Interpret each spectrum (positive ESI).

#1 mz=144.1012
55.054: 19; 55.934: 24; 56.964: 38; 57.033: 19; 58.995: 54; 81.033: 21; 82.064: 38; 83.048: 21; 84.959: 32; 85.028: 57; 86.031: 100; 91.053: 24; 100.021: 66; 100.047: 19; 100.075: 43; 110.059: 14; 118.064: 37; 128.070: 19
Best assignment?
Composition C7H14NO2+; not identified further. This scan alone may not settle the call. Much of the strong signal is not assigned to this ion. Observed at 105 s.

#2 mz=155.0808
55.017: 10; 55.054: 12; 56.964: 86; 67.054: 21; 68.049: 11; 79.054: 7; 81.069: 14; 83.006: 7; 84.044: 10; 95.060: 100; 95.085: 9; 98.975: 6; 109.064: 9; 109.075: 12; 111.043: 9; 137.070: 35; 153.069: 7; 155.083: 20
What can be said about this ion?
Ion C7H11N2O2+, likely [M+H]+ of C7H10N2O2; structure open. Observed at 115 s.
Annotated peaks: 137.070 C7H9N2O+ (loss of H2O); 111.043 C6H7O2+ (loss of CH4N2); 109.075 C6H9N2+ (loss of CH2O2); 95.060 C5H7N2+ (loss of C2H4O2); 84.044 C4H6NO+ (loss of C3H5NO); 81.069 C6H9+ (loss of CH2N2O2); 79.054 C6H7+ (loss of CH4N2O2); 68.049 C4H6N+ (loss of C3H5NO2); 67.054 C5H7+ (loss of C2H4N2O2); 55.054 C4H7+ (loss of C3H4N2O2); 55.017 C3H3O+ (loss of C4H8N2O)

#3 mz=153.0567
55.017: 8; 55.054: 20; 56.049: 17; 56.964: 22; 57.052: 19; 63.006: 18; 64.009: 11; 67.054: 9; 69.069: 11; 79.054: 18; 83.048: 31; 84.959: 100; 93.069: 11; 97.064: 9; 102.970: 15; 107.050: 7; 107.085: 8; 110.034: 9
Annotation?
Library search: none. No confident formula. Observed at 116 s.

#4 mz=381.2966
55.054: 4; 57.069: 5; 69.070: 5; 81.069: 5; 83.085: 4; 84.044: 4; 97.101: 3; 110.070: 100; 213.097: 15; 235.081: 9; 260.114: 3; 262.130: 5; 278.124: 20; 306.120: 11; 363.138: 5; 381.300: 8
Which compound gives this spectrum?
Composition C21H42NaO4+; not identified further. Another ion of the same compound would help confirm this. Observed at 123 s.

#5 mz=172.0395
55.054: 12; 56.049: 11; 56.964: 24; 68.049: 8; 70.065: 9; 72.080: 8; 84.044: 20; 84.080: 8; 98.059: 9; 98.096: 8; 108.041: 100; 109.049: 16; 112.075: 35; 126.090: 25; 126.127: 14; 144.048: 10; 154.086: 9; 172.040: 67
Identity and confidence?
[M+Na]+ of C5H11NO2S, probably Methionine, CSCCC(N)C(=O)O. Another ion of the same compound would help confirm this. Observed at 140 s.
Annotated peaks: 172.040 precursor; 108.041 C4H7NNaO+ (loss of CH4OS); 98.059 C5H8NO+ (loss of H3NaOS); 84.080 C5H10N+ (loss of HNaO2S); 84.044 C4H6NO+ (loss of CH5NaOS); 72.080 C4H10N+ (loss of CHNaO2S); 70.065 C4H8N+ (loss of CH3NaO2S); 68.049 C4H6N+ (loss of CH5NaO2S); 56.049 C3H6N+ (loss of C2H5NaO2S); 55.054 C4H7+ (loss of CH4NNaO2S)

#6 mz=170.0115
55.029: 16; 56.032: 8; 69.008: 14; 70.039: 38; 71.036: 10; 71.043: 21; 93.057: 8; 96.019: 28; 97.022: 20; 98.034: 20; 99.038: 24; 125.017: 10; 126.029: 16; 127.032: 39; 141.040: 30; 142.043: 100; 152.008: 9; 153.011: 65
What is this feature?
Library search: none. No confident formula. Fragments with one fitting formula: 96.019 C3H2N3O+, 70.039 C2H4N3+, 69.008 C2HN2O+, 55.029 C2H3N2+. Observed at 141 s.

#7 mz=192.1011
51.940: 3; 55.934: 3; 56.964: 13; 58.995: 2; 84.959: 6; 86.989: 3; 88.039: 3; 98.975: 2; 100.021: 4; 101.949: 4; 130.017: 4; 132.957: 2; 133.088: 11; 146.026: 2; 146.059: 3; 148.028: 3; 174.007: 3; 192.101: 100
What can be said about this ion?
Ion formula probably C11H14NO2+. This spectrum alone may not be enough to confirm it. Observed at 146 s.

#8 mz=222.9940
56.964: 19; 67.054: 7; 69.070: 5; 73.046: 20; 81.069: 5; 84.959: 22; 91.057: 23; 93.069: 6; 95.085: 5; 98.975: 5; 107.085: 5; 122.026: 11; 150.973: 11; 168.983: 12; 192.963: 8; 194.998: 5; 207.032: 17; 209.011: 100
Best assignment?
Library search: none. No confident formula. Observed at 156 s.

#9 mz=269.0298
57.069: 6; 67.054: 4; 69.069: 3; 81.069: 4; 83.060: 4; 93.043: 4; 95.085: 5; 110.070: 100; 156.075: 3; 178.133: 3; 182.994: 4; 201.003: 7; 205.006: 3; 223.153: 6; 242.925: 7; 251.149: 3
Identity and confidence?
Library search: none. No confident formula. Fragments with one fitting formula: 57.069 C4H9+. Observed at 182 s.

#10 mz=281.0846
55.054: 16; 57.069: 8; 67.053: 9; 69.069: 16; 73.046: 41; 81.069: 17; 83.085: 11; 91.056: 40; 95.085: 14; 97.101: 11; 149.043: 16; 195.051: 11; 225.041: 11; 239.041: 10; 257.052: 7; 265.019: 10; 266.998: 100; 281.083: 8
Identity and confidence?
Reads as siloxane background ion. Observed at 183 s.

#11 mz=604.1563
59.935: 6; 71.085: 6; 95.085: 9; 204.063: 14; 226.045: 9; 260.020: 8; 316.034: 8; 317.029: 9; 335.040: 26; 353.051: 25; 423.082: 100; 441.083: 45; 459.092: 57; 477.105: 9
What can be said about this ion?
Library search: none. No confident formula. Fragments with one fitting formula: 95.085 C7H11+, 71.085 C5H11+. Observed at 185 s.

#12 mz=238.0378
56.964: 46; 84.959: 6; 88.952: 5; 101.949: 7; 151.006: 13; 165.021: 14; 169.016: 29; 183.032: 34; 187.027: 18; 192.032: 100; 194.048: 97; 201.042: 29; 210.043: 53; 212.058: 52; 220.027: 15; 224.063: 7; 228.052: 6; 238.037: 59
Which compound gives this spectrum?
Likely calcium adduct ion: CaC9H12NO4+. Observed at 187 s.

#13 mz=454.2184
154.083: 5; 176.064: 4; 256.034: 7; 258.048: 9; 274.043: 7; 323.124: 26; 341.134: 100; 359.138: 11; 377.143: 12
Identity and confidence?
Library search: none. No confident formula. Observed at 197 s.

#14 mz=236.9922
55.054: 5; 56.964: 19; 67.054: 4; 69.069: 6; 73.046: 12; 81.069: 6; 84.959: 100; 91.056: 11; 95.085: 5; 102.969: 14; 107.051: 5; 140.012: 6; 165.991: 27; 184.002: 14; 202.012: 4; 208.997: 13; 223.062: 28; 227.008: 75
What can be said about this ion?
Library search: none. No confident formula. Losses from the precursor: CO to 208.997. Observed at 204 s.

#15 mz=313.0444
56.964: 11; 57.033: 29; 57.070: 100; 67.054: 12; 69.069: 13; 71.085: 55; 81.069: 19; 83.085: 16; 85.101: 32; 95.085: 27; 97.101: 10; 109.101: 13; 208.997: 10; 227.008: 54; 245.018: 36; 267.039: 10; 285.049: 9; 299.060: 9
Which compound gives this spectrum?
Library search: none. No confident formula. Losses from the precursor: CH2O2 to 267.039. Fragments with one fitting formula: 109.101 C8H13+, 97.101 C7H13+, 95.085 C7H11+, 85.101 C6H13+, 83.085 C6H11+, 81.069 C6H9+, 71.085 C5H11+, 69.069 C5H9+, 67.054 C5H7+, 57.070 C4H9+, 57.033 C3H5O+. Observed at 206 s.

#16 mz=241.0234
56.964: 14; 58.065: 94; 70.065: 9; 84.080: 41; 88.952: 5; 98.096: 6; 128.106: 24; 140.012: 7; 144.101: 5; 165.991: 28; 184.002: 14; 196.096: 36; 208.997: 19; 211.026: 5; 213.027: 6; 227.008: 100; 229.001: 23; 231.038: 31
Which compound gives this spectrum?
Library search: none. No confident formula. Losses from the precursor: CH4O to 208.997, C2H5NO2 to 165.991. Fragments with one fitting formula: 58.065 C3H8N+. Observed at 207 s.

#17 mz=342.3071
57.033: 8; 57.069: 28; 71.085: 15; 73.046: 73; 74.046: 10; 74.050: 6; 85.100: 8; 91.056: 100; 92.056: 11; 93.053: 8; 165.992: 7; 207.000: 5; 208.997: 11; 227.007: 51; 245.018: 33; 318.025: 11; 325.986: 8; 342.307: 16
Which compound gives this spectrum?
Composition C21H41O3+; not identified further. The selected precursor is its M+1 isotope peak. Observed at 207 s.

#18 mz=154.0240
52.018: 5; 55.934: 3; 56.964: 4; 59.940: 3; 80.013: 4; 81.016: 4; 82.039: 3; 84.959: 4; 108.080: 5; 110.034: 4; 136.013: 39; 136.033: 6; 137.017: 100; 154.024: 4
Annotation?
Ion formula probably C5H4N3O3+. This spectrum alone may not be enough to confirm it. Much of the strong signal is not assigned to this ion. Observed at 208 s.

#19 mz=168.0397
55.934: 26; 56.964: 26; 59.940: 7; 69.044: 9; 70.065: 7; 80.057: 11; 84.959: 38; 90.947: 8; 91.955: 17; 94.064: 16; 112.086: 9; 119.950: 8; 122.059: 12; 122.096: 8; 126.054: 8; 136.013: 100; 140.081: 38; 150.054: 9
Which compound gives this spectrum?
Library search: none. No confident formula. Losses from the precursor: CH4O to 136.013. Fragments with one fitting formula: 70.065 C4H8N+, 69.044 C3H5N2+. Observed at 208 s.

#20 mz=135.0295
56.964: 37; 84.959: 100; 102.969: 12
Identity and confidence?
Composition C5H3N4O+; not identified further. Another ion of the same compound would help confirm this. Much of the strong signal is not assigned to this ion. Observed at 208 s.

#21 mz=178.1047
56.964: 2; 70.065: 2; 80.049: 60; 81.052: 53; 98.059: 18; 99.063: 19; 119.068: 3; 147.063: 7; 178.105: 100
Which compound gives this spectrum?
Composition C10H13N2O+; not identified further. The selected precursor is its M+1 isotope peak. Observed at 210 s.

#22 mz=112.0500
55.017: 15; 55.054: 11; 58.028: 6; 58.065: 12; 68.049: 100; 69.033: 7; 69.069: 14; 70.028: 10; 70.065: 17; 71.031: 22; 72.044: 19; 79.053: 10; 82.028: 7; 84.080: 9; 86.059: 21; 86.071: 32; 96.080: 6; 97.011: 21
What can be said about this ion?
Composition C4H6N3O+; not identified further. This scan alone may not settle the call. Much of the strong signal is not assigned to this ion. Observed at 226 s.

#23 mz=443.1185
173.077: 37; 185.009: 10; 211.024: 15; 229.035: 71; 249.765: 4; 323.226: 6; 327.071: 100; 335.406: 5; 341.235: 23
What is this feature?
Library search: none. Candidate ion formulas, none certain: C14H30NaO10P2+ (73% of fragment height). Observed at 270 s.

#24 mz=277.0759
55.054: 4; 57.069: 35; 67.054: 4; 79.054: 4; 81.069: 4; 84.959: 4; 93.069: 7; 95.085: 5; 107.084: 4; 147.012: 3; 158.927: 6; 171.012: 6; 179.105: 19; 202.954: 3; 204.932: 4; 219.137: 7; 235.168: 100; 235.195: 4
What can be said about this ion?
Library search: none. No confident formula. Fragments with one fitting formula: 57.069 C4H9+. Observed at 281 s.

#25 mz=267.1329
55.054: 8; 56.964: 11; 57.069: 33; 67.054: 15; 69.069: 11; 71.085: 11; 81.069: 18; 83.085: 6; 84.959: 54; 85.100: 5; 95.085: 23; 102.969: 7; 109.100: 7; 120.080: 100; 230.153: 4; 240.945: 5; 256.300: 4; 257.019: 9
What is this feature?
Ion formula probably C13H19N2O4+. This scan alone may not settle the call. Observed at 289 s.
Candidates for C13H18N2O4 [M+H]+, with the chance of each: H-Thr-Phe-OH, CC(O)C(N)C(=O)NC(Cc1ccccc1)C(=O)O 0.06; NCC(O)CC(=O)NC(Cc1ccccc1)C(=O)O (in silico) 0.04; something else 0.90
Annotated peaks: 120.080 C8H10N+ (loss of C5H9NO4); 109.100 C8H13+ (loss of C5H6N2O4); 95.085 C7H11+ (loss of C6H8N2O4); 85.100 C6H13+ (loss of C7H6N2O4); 83.085 C6H11+ (loss of C7H8N2O4); 81.069 C6H9+ (loss of C7H10N2O4); 71.085 C5H11+ (loss of C8H8N2O4); 69.069 C5H9+ (loss of C8H10N2O4); 67.054 C5H7+; 57.069 C4H9+; 55.054 C4H7+

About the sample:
Organism: Homo sapiens
MS platform: Orbitrap Fusion Lumos
Study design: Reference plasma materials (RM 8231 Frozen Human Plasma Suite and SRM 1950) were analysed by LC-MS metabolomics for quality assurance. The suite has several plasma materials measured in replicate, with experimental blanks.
This injection: method: C18 HSS T3, positive mode; group: suite 1 material B; extract: cold ethanol protein precipitation; material: plasma (NIST RM 8231 suite)
Project: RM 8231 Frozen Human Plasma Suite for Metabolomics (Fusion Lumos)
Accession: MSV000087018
